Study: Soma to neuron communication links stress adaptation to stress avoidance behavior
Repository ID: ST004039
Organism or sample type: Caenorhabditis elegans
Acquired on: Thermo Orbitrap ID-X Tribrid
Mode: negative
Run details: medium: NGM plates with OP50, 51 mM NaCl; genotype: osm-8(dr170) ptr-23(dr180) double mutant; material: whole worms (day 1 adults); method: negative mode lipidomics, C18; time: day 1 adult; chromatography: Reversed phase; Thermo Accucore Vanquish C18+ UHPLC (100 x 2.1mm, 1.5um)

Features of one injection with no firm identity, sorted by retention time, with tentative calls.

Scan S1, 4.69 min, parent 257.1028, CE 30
{"masses": [50.9122, 59.0138, 87.0086, 153.0924, 155.0718, 257.1039], "heights": [35, 76, 100, 80, 53, 100], "label": ["", "C2H3O2-", "C3H3O3-", "C9H13O2-", "C8H11O3-", "C12H17O6- precursor"]}
What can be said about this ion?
Ion C12H17O6-, likely [M-H]- of C12H18O6; structure open. Estimated probability 0.75. The spectrum may be mixed.

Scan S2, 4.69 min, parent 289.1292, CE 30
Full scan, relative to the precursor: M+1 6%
{"masses": [59.0138, 60.0170, 87.0087, 97.0664, 113.0611, 228.9752, 259.2677, 289.1306], "heights": [100, 9, 10, 11, 12, 11, 8, 12], "label": ["C2H3O2-", "", "C3H3O3-", "C6H9O-", "C6H9O2-", "", "", "C13H21O7- precursor"]}
Which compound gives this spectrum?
Best ion formula, uncertain: C13H21O7-. Estimated probability 0.80.

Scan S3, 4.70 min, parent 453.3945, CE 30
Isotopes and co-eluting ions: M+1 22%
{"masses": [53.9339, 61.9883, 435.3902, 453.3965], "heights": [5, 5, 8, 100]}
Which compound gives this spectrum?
Ion formula C28H53O4-; adduct and structure open. A better scan would help confirm this.

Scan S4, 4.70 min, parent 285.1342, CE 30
{"masses": [59.0139, 87.0092, 267.1961, 285.1360], "heights": [100, 45, 59, 36], "label": ["C2H3O2-", "C3H3O3-", "", "C14H21O6- precursor"]}
Best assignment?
Best ion formula, uncertain: C14H21O6-. Estimated probability 0.57. The spectrum may be mixed.

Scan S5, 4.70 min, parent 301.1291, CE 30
{"masses": [57.0346, 59.0139, 87.0457, 113.0612, 144.1796, 193.1724, 301.1296], "heights": [18, 100, 18, 21, 16, 18, 36], "label": ["C3H5O-", "C2H3O2-", "C4H7O2-", "C6H9O2-", "", "", "C14H21O7- precursor"]}
Annotation?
Best ion formula, uncertain: C14H21O7-. Estimated probability 0.60. The spectrum may be mixed.

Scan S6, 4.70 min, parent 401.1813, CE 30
{"masses": [54.9186, 59.0138, 59.9814, 136.9695, 234.8018], "heights": [17, 100, 17, 17, 17], "label": ["", "C2H3O2-", "", "", ""]}
Which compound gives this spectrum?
Ion formula C19H29O9-; adduct and structure open. A better scan would help confirm this. Estimated probability 0.96. The spectrum may be mixed.

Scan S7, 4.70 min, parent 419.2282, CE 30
{"masses": [57.0345, 59.0138, 87.0090, 99.0449, 113.0611, 193.7934, 255.2331, 415.3196], "heights": [32, 100, 22, 29, 34, 21, 37, 21], "label": ["C3H5O-", "C2H3O2-", "C3H3O3-", "C5H7O2-", "C6H9O2-", "", "C16H31O2-", ""]}
Best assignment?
Best ion formula, uncertain: C20H35O9-. Estimated probability 0.62. The spectrum may be mixed.

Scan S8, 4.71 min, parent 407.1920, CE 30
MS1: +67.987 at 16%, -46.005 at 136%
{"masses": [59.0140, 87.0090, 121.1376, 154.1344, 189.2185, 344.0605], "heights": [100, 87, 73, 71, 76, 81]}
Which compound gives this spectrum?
Ion formula C18H31O10-; adduct and structure open. A better scan would help confirm this. Some main peaks are unassigned, so the spectrum may be mixed.

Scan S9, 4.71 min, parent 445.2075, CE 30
{"masses": [59.0138, 87.0088, 113.0609, 442.0220], "heights": [100, 25, 21, 17], "label": ["C2H3O2-", "C3H3O3-", "C6H9O2-", ""]}
Which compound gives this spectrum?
Best ion formula, uncertain: C21H33O10-. Estimated probability 0.57. The spectrum may be mixed.

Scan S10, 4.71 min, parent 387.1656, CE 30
{"masses": [59.0137, 86.9885, 87.0085, 102.8522, 317.6745, 352.1190], "heights": [100, 18, 22, 17, 18, 21], "label": ["C2H3O2-", "", "C3H3O3-", "", "", ""]}
What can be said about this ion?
Best ion formula, uncertain: C18H27O9-. Estimated probability 0.65. The spectrum may be mixed.

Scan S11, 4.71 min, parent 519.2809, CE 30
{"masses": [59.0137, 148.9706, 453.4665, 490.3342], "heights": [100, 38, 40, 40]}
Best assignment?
Best ion formula, uncertain: C25H43O11-. Another ion of the same compound would help confirm this. Some main peaks are unassigned, so the spectrum may be mixed. The spectrum may be mixed.

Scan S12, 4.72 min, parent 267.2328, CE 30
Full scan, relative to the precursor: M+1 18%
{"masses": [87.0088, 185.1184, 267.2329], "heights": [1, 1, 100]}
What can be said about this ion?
Ion formula C17H31O2-; adduct and structure open. A better scan would help confirm this.

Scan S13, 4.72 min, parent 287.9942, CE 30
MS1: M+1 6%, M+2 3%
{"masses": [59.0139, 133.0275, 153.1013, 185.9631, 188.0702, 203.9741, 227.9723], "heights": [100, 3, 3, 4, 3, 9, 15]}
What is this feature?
Precursor loses C2H4O2 to 227.9723. Formula candidates: C6H11NO8PS- (score 0.19, explains 63%). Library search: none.

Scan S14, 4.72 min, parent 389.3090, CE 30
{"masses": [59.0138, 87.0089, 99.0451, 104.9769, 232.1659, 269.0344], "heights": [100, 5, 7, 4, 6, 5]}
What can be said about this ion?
Formula candidates: C22H45O3S- (score 0.35, explains 68%). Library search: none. The spectrum may be mixed.

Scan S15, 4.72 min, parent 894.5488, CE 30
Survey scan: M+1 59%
{"masses": [95.0091, 152.9964, 168.0433, 175.9734, 179.0083, 224.0690, 277.2177, 279.2327, 279.2687, 280.2353, 281.2486, 287.1679, 293.2112, 301.2173, 315.1974, 369.8686, 583.3595, 671.9464], "heights": [4, 6, 14, 5, 4, 6, 10, 100, 7, 11, 11, 6, 24, 14, 10, 4, 5, 6], "label": ["", "C3H6O5P-", "C4H11NO4P-", "", "", "C7H15NO5P-", "C18H29O2-", "C18H31O2-", "C19H35O-", "", "C18H33O2-", "", "C18H29O3-", "C20H29O2-", "C20H27O3-", "", "", ""]}
Which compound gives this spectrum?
[M+CH3COO]- of C46H78NO10P; a weak lead is CCCCCC=CCC=CCC=CC=CC(O)CCCC(=O)OC(COC(=O)CCCCCCCCc1oc(CCC)c(C)c1C)COP(=O)([O-])OCC[N+](C)(C)C or something close to it. Class: Glycerophospholipids. A better scan would help confirm this. Estimated probability 0.52.

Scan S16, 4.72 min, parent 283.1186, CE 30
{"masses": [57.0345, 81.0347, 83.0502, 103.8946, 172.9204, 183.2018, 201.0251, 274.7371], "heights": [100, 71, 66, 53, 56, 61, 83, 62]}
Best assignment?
Ion formula C14H19O6-; adduct and structure open. A better scan would help confirm this. The spectrum may be mixed.

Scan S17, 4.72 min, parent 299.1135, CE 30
{"masses": [59.0140, 87.0084, 217.0039, 243.7863], "heights": [89, 45, 100, 29], "label": ["C2H3O2-", "C3H3O3-", "", ""]}
Identity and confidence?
Ion formula C14H19O7-; adduct and structure open. A better scan would help confirm this. Estimated probability 0.96. The spectrum may be mixed.

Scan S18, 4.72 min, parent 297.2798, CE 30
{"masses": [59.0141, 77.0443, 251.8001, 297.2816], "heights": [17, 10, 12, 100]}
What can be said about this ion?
Best ion formula, uncertain: C19H37O2-. A better scan would help confirm this. The spectrum may be mixed.

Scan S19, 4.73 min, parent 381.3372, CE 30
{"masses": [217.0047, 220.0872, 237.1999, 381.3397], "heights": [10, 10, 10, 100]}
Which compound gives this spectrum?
Best ion formula, uncertain: C24H45O3-. A better scan would help confirm this. The spectrum may be mixed.

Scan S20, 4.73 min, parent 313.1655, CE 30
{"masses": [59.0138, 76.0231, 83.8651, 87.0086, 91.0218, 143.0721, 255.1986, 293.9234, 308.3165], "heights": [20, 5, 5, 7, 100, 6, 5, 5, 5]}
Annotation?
Ion formula C16H25O6-; adduct and structure open. A better scan would help confirm this. Some main peaks are unassigned, so the spectrum may be mixed. The spectrum may be mixed.

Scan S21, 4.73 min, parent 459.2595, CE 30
{"masses": [59.0139, 60.0066, 139.0780, 229.0497], "heights": [100, 28, 27, 27], "label": ["C2H3O2-", "", "", "C13H9O4-"]}
Identity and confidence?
Best ion formula, uncertain: C23H39O9-. A better scan would help confirm this. Estimated probability 0.86. The spectrum may be mixed.

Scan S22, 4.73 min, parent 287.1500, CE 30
{"masses": [59.0138, 85.0642, 99.0456, 161.0559, 185.9615, 203.9733, 207.2159, 227.9742, 263.1132], "heights": [100, 4, 6, 5, 7, 10, 5, 8, 6], "label": ["C2H3O2-", "", "C5H7O2-", "", "", "", "", "", ""]}
What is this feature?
Best ion formula, uncertain: C14H23O6-. Estimated probability 0.57. The spectrum may be mixed.
